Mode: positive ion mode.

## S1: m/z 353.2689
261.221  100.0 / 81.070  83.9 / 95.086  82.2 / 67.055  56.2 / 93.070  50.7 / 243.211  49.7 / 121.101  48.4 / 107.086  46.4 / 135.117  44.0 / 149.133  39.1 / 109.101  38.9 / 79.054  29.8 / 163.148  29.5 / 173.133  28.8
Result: A weak lead: MG 18:3, C21H36O4, [M+H]+. Estimated probability 0.57. Retention 3.8 min.
Peak formulas, by exact mass: m/z 67.055 C5H7+; m/z 79.054 C6H7+; m/z 81.070 C6H9+; m/z 93.070 C7H9+; m/z 95.086 C7H11+; m/z 107.086 C8H11+; m/z 109.101 C8H13+; m/z 135.117 C10H15+; m/z 149.133 C11H17+; m/z 163.148 C12H19+; m/z 173.133 C13H17+; m/z 243.211 C18H27+; m/z 261.221 C18H29O+

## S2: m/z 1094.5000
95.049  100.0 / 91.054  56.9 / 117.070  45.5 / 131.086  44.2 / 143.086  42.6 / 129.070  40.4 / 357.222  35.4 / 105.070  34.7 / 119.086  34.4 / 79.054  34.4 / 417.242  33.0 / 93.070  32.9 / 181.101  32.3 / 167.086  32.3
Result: Small ions: 143.086 C11H11+, 131.086 C10H11+, 129.070 C10H9+, 119.086 C9H11+, 117.070 C9H9+, 105.070 C8H9+, 93.070 C7H9+, 91.054 C7H7+, 79.054 C6H7+. Commonly read as 91.054 (benzyl or tropylium), though other structures fit. Retention 3.8 min.

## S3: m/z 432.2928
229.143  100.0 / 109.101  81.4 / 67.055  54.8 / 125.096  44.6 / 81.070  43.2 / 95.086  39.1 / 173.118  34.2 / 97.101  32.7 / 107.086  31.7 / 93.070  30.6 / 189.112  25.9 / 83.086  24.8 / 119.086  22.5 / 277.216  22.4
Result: Likely formula C22H38O7 ([M+NH4]+, ion C22H42NO7+). This scan alone may not settle the call. Estimated probability 0.71. Retention 3.8 min.
Peak formulas, by exact mass: m/z 67.055 C5H7+; m/z 81.070 C6H9+; m/z 83.086 C6H11+; m/z 93.070 C7H9+; m/z 95.086 C7H11+; m/z 97.101 C7H13+; m/z 107.086 C8H11+; m/z 109.101 C8H13+; m/z 119.086 C9H11+; m/z 173.118 C9H17O3+; m/z 189.112 C9H17O4+; m/z 229.143 C12H21O4+

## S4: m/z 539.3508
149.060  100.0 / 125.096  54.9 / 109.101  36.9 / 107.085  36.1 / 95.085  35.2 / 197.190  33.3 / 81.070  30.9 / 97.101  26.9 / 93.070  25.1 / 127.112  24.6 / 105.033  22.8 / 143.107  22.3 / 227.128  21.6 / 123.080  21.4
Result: Small ions: 109.101 C8H13+, 107.085 C8H11+, 97.101 C7H13+, 95.085 C7H11+, 93.070 C7H9+, 81.070 C6H9+. Tentative formulas, best first: C37H47O3+ 0.27. Retention 3.8 min.

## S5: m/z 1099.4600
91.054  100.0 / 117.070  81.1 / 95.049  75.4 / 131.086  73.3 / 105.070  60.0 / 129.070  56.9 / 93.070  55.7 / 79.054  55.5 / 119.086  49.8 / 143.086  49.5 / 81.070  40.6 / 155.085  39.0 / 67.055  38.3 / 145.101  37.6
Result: Small ions: 155.085 C12H11+, 145.101 C11H13+, 143.086 C11H11+, 131.086 C10H11+, 129.070 C10H9+, 119.086 C9H11+, 117.070 C9H9+, 105.070 C8H9+, 93.070 C7H9+, 91.054 C7H7+, 81.070 C6H9+, 79.054 C6H7+, 67.055 C5H7+. Commonly read as 91.054 (benzyl or tropylium), though other structures fit. Retention 3.8 min.

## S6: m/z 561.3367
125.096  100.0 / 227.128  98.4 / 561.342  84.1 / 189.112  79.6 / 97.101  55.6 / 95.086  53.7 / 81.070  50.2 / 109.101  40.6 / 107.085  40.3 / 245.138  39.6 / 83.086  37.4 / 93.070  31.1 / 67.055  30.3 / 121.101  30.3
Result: Best ion formula, uncertain: C30H50NaO8+. Another ion of the same compound would help confirm this. Estimated probability 0.68. Retention 3.8 min.
Peak formulas, by exact mass: m/z 67.055 C5H7+; m/z 81.070 C6H9+; m/z 83.086 C6H11+; m/z 93.070 C7H9+; m/z 95.086 C7H11+; m/z 97.101 C7H13+; m/z 107.085 C8H11+; m/z 109.101 C8H13+; m/z 189.112 C9H17O4+; m/z 227.128 C12H19O4+; m/z 245.138 C12H21O5+; m/z 561.342 C30H50NaO8+ precursor

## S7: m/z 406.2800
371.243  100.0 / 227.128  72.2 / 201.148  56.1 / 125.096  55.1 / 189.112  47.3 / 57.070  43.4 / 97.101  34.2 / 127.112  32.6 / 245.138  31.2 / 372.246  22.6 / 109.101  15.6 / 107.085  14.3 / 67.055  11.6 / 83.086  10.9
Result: Best ion formula, uncertain: C20H40NO7+. Retention 3.8 min.
Peak formulas, by exact mass: m/z 57.070 C4H9+; m/z 67.055 C5H7+; m/z 83.086 C6H11+; m/z 97.101 C7H13+; m/z 107.085 C8H11+; m/z 109.101 C8H13+; m/z 127.112 C8H15O+; m/z 189.112 C9H17O4+; m/z 201.148 C11H21O3+; m/z 245.138 C12H21O5+; m/z 371.243 C20H35O6+

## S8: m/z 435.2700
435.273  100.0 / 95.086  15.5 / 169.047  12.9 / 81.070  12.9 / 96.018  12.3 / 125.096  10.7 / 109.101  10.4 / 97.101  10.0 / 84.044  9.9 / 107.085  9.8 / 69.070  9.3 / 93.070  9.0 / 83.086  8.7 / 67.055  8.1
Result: Small ions: 109.101 C8H13+, 107.085 C8H11+, 97.101 C7H13+, 96.018 C3H2N3O+, 95.086 C7H11+, 93.070 C7H9+, 84.044 C4H6NO+, 83.086 C6H11+, 81.070 C6H9+, 69.070 C5H9+, 67.055 C5H7+. Commonly read as 84.044 (glutamate or glutamine fragment), though other structures fit. Retention 3.8 min.

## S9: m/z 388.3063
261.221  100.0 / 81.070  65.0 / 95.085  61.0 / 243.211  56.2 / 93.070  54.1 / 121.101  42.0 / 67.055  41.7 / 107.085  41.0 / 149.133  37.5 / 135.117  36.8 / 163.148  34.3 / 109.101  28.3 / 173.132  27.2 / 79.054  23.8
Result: Likely formula C21H38O5 ([M+NH4]+, ion C21H42NO5+). Estimated probability 0.96. Retention 3.9 min.
Peak formulas, by exact mass: m/z 67.055 C5H7+; m/z 79.054 C6H7+; m/z 81.070 C6H9+; m/z 93.070 C7H9+; m/z 95.085 C7H11+; m/z 107.085 C8H11+; m/z 109.101 C8H13+; m/z 135.117 C10H15+; m/z 149.133 C11H17+; m/z 163.148 C12H19+; m/z 173.132 C13H17+; m/z 243.211 C18H27+; m/z 261.221 C18H29O+

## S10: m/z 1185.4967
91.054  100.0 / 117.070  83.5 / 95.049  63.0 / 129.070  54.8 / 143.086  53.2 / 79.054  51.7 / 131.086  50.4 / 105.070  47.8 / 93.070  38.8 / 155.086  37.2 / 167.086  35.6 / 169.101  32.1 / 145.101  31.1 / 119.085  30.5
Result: Small ions: 169.101 C13H13+, 155.086 C12H11+, 145.101 C11H13+, 143.086 C11H11+, 131.086 C10H11+, 129.070 C10H9+, 119.085 C9H11+, 117.070 C9H9+, 105.070 C8H9+, 93.070 C7H9+, 91.054 C7H7+, 79.054 C6H7+. Commonly read as 91.054 (benzyl or tropylium), though other structures fit. Retention 3.9 min.

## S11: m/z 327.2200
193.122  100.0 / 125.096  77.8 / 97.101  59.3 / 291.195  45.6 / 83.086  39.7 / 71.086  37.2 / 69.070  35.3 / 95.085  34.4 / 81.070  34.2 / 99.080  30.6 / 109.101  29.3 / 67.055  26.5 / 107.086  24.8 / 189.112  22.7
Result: Small ions: 109.101 C8H13+, 107.086 C8H11+, 97.101 C7H13+, 95.085 C7H11+, 83.086 C6H11+, 81.070 C6H9+, 71.086 C5H11+, 69.070 C5H9+, 67.055 C5H7+. Retention 3.9 min.

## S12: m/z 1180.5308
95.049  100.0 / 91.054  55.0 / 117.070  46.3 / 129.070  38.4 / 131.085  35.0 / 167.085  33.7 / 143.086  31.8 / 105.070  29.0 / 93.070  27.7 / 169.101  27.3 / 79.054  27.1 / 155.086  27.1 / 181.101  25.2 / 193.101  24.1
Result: Small ions: 169.101 C13H13+, 155.086 C12H11+, 143.086 C11H11+, 131.085 C10H11+, 129.070 C10H9+, 117.070 C9H9+, 105.070 C8H9+, 93.070 C7H9+, 91.054 C7H7+, 79.054 C6H7+. Commonly read as 91.054 (benzyl or tropylium), though other structures fit. Retention 3.9 min.

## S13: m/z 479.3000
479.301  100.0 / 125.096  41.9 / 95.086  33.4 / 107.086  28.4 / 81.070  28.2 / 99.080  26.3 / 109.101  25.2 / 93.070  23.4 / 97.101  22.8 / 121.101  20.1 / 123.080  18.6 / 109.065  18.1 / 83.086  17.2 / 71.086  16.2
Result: Best ion formula, uncertain: C27H43O7+. Another ion of the same compound would help confirm this. Estimated probability 0.77. Retention 3.9 min.
Peak formulas, by exact mass: m/z 71.086 C5H11+; m/z 81.070 C6H9+; m/z 83.086 C6H11+; m/z 93.070 C7H9+; m/z 95.086 C7H11+; m/z 97.101 C7H13+; m/z 99.080 C6H11O+; m/z 107.086 C8H11+; m/z 109.065 C7H9O+; m/z 109.101 C8H13+; m/z 479.301 C27H43O7+ precursor

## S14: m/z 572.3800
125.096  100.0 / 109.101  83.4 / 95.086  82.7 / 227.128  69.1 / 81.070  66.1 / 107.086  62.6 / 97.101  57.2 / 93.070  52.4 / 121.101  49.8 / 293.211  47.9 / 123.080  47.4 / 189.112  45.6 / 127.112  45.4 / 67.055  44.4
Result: Best ion formula, uncertain: C30H54NO9+. This scan alone may not settle the call. Estimated probability 0.72. Retention 3.9 min.
Peak formulas, by exact mass: m/z 67.055 C5H7+; m/z 81.070 C6H9+; m/z 93.070 C7H9+; m/z 95.086 C7H11+; m/z 97.101 C7H13+; m/z 107.086 C8H11+; m/z 109.101 C8H13+; m/z 127.112 C8H15O+; m/z 189.112 C9H17O4+; m/z 227.128 C12H19O4+; m/z 293.211 C18H29O3+

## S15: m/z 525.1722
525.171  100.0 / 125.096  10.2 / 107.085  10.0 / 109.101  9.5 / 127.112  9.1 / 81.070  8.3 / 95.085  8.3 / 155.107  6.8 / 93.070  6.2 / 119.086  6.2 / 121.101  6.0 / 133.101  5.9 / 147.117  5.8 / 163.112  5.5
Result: Best ion formula, uncertain: C26H30NaO10+. Another ion of the same compound would help confirm this. Estimated probability 0.70. Retention 3.9 min.
Peak formulas, by exact mass: m/z 81.070 C6H9+; m/z 93.070 C7H9+; m/z 95.085 C7H11+; m/z 107.085 C8H11+; m/z 109.101 C8H13+; m/z 119.086 C9H11+; m/z 127.112 C8H15O+; m/z 147.117 C11H15+; m/z 155.107 C9H15O2+; m/z 163.112 C11H15O+; m/z 525.171 C26H30NaO10+ precursor

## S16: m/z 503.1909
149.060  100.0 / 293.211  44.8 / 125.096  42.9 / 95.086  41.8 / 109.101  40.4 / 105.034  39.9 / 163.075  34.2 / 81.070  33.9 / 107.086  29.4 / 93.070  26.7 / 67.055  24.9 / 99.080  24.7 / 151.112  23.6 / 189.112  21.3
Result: Likely formula C26H30O10 ([M+H]+, ion C26H31O10+). This scan alone may not settle the call. Estimated probability 0.75. Retention 3.9 min.
Peak formulas, by exact mass: m/z 67.055 C5H7+; m/z 81.070 C6H9+; m/z 93.070 C7H9+; m/z 95.086 C7H11+; m/z 99.080 C6H11O+; m/z 105.034 C7H5O+; m/z 107.086 C8H11+; m/z 109.101 C8H13+; m/z 149.060 C9H9O2+; m/z 151.112 C10H15O+; m/z 163.075 C10H11O2+; m/z 189.112 C9H17O4+
Ranked candidates for C26H30O10 [M+H]+: O=C(CCC(=O)OCCOCCOC(=O)c1ccccc1)OCCOCCOC(=O)c1ccccc1 (in silico) (12%); something else (88%)

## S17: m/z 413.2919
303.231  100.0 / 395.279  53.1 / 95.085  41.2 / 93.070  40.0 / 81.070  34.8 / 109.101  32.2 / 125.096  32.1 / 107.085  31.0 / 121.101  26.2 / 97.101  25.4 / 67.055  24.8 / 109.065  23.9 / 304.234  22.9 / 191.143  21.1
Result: Likely formula C23H40O6 ([M+H]+, ion C23H41O6+). Estimated probability 0.72. Retention 3.9 min.
Peak formulas, by exact mass: m/z 67.055 C5H7+; m/z 81.070 C6H9+; m/z 93.070 C7H9+; m/z 95.085 C7H11+; m/z 97.101 C7H13+; m/z 107.085 C8H11+; m/z 109.065 C7H9O+; m/z 109.101 C8H13+; m/z 191.143 C13H19O+; m/z 303.231 C20H31O2+; m/z 395.279 C23H39O5+

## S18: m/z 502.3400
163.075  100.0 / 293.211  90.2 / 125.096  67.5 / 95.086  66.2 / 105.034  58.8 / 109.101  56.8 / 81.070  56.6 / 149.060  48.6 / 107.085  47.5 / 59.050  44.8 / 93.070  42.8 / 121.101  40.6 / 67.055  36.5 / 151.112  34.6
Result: Small ions: 109.101 C8H13+, 107.085 C8H11+, 95.086 C7H11+, 93.070 C7H9+, 81.070 C6H9+, 67.055 C5H7+, 59.050 C3H7O+. Tentative formulas, best first: C26H48NO8+ 0.11. Retention 3.9 min.

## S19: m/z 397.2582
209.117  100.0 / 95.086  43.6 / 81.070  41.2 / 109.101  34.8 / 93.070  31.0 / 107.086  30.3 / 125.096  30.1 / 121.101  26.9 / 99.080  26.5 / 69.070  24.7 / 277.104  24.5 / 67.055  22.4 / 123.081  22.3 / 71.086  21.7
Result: Likely formula C22H36O6 ([M+H]+, ion C22H37O6+). Estimated probability 0.72. Retention 3.9 min.
Peak formulas, by exact mass: m/z 67.055 C5H7+; m/z 69.070 C5H9+; m/z 71.086 C5H11+; m/z 81.070 C6H9+; m/z 93.070 C7H9+; m/z 95.086 C7H11+; m/z 99.080 C6H11O+; m/z 107.086 C8H11+; m/z 109.101 C8H13+; m/z 209.117 C12H17O3+

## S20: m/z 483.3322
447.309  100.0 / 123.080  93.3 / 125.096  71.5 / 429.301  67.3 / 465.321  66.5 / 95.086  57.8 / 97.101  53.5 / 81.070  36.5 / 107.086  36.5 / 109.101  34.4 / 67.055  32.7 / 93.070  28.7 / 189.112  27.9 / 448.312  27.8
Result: The ion is C27H47O7+. This scan alone may not settle the call. Estimated probability 0.92. Retention 3.9 min.
Peak formulas, by exact mass: m/z 67.055 C5H7+; m/z 81.070 C6H9+; m/z 93.070 C7H9+; m/z 95.086 C7H11+; m/z 97.101 C7H13+; m/z 107.086 C8H11+; m/z 109.101 C8H13+; m/z 189.112 C9H17O4+; m/z 429.301 C27H41O4+; m/z 447.309 C27H43O5+; m/z 465.321 C27H45O6+

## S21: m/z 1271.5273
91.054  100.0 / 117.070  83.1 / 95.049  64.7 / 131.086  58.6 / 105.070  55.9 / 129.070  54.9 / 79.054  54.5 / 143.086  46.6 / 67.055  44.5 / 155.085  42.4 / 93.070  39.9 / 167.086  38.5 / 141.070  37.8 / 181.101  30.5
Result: Small ions: 155.085 C12H11+, 143.086 C11H11+, 141.070 C11H9+, 131.086 C10H11+, 129.070 C10H9+, 117.070 C9H9+, 105.070 C8H9+, 93.070 C7H9+, 91.054 C7H7+, 79.054 C6H7+, 67.055 C5H7+. Commonly read as 91.054 (benzyl or tropylium), though other structures fit. Retention 3.9 min.

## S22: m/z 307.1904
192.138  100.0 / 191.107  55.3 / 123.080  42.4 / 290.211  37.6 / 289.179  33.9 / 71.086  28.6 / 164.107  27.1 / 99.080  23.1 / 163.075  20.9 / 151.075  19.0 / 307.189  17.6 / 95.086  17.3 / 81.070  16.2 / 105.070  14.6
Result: The ion is C18H27O4+. This scan alone may not settle the call. Estimated probability 0.97. Retention 3.9 min.
Peak formulas, by exact mass: m/z 71.086 C5H11+; m/z 81.070 C6H9+; m/z 95.086 C7H11+; m/z 99.080 C6H11O+; m/z 105.070 C8H9+; m/z 151.075 C9H11O2+; m/z 163.075 C10H11O2+; m/z 191.107 C12H15O2+; m/z 289.179 C18H25O3+; m/z 307.189 C18H27O4+ precursor

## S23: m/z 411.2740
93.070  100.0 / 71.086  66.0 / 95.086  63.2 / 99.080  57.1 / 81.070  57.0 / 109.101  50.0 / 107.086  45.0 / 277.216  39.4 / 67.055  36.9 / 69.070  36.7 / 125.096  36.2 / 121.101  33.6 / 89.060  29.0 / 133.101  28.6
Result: Best ion formula, uncertain: C23H39O6+. Retention 3.9 min.
Peak formulas, by exact mass: m/z 67.055 C5H7+; m/z 69.070 C5H9+; m/z 71.086 C5H11+; m/z 81.070 C6H9+; m/z 93.070 C7H9+; m/z 95.086 C7H11+; m/z 99.080 C6H11O+; m/z 107.086 C8H11+; m/z 109.101 C8H13+; m/z 277.216 C18H29O2+

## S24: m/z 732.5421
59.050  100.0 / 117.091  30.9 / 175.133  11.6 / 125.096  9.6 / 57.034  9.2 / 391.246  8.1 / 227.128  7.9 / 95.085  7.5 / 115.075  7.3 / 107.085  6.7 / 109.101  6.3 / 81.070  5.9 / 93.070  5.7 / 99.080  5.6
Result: [M+NH4]+ of C36H74O13; a weak lead is PPG (12), CC(O)COC(C)COC(C)COC(C)COC(C)COC(C)COC(C)COC(C)COC(C)COC(C)COC(C)COC(C)CO or something close to it. Estimated probability 0.58. Retention 3.9 min.
Peak formulas, by exact mass: m/z 57.034 C3H5O+; m/z 59.050 C3H7O+; m/z 81.070 C6H9+; m/z 93.070 C7H9+; m/z 95.085 C7H11+; m/z 99.080 C6H11O+; m/z 107.085 C8H11+; m/z 109.101 C8H13+; m/z 115.075 C6H11O2+; m/z 117.091 C6H13O2+; m/z 175.133 C9H19O3+; m/z 227.128 C12H19O4+; m/z 391.246 C23H35O5+
Ranked candidates for C36H74O13 [M+NH4]+: PPG (12), CC(O)COC(C)COC(C)COC(C)COC(C)COC(C)COC(C)COC(C)COC(C)COC(C)COC(C)COC(C)CO (41%); something else (59%)

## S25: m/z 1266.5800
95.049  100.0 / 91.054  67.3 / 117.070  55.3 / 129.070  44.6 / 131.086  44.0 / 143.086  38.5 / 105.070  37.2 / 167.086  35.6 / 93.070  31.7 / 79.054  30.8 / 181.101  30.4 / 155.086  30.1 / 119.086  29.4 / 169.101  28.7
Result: Small ions: 169.101 C13H13+, 155.086 C12H11+, 143.086 C11H11+, 131.086 C10H11+, 129.070 C10H9+, 119.086 C9H11+, 117.070 C9H9+, 105.070 C8H9+, 93.070 C7H9+, 91.054 C7H7+, 79.054 C6H7+. Commonly read as 91.054 (benzyl or tropylium), though other structures fit. Retention 3.9 min.

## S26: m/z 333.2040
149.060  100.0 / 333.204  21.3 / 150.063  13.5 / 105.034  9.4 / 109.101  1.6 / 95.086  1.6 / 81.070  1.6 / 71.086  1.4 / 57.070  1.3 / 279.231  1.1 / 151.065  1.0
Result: Likely formula C18H30O4 ([M+Na]+, ion C18H30NaO4+). Another ion of the same compound would help confirm this. Estimated probability 0.75. Retention 4.0 min.
Peak formulas, by exact mass: m/z 105.034 C7H5O+; m/z 149.060 C9H9O2+; m/z 333.204 C18H30NaO4+ precursor

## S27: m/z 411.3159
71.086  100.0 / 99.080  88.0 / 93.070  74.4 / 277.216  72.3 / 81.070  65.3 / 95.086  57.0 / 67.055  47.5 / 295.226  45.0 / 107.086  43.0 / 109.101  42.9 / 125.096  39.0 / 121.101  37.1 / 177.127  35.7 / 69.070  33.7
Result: Small ions: 109.101 C8H13+, 107.086 C8H11+, 95.086 C7H11+, 93.070 C7H9+, 81.070 C6H9+, 71.086 C5H11+, 69.070 C5H9+, 67.055 C5H7+. Retention 4.0 min.

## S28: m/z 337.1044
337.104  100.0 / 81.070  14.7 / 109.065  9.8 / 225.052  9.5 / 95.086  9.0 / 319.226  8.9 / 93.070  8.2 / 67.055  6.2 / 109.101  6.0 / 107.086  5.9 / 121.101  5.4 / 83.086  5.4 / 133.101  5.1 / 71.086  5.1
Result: Likely formula C18H18O5 ([M+Na]+, ion C18H18NaO5+). This scan alone may not settle the call. Estimated probability 0.84. Retention 4.0 min.
Peak formulas, by exact mass: m/z 67.055 C5H7+; m/z 71.086 C5H11+; m/z 81.070 C6H9+; m/z 83.086 C6H11+; m/z 93.070 C7H9+; m/z 95.086 C7H11+; m/z 107.086 C8H11+; m/z 109.065 C7H9O+; m/z 109.101 C8H13+; m/z 225.052 C12H10NaO3+; m/z 337.104 C18H18NaO5+ precursor

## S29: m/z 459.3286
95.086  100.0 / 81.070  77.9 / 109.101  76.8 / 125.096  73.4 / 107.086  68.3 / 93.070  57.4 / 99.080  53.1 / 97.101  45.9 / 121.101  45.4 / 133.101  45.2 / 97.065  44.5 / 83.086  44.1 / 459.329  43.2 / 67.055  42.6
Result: Small ions: 109.101 C8H13+, 107.086 C8H11+, 97.101 C7H13+, 95.086 C7H11+, 93.070 C7H9+, 83.086 C6H11+, 81.070 C6H9+, 67.055 C5H7+. Tentative formulas, best first: C25H47O7+ 0.23. Retention 4.0 min.

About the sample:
Species: Homo sapiens
Mass spectrometer: Q Exactive
Sample metadata: method: C18 reverse phase, positive ESI, Q Exactive; material: oral cavity swab; extract: ethanol-water (9:1); time: day 1
Keywords: SEED, untargeted metabolomics, fecal
